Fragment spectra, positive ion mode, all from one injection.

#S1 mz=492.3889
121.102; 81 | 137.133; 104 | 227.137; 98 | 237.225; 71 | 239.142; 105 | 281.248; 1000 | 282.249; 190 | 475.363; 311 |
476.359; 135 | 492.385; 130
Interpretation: Losses from the precursor: NH3 to 475.363. Fragments with one fitting formula: 137.133 C10H17+, 121.102 C9H13+. No formula scored well. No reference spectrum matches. RT = 7.5 min

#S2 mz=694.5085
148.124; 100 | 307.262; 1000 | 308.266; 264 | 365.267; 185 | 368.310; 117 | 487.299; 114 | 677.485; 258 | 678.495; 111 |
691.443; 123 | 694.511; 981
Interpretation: Tentative composition C34H73NNaO11+. Another ion of the same compound would help confirm this. RT = 7.5 min.
Peak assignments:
  694.511 = C34H73NNaO11+ (precursor)
  677.485 = C34H70NaO11+
  368.310 = C20H43NNaO3+

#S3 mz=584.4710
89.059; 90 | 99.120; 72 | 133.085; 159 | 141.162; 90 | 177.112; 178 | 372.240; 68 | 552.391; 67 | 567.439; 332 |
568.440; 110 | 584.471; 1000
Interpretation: Tentative composition C30H66NO9+. RT = 7.5 min

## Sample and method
Source: Homo sapiens
MS platform: maXis
Treatment: no beauty products
Material: skin swab, Face
Method: C18 positive ESI, maXis Q-TOF
Time: week 1.5
Clinical group: healthy
Dataset: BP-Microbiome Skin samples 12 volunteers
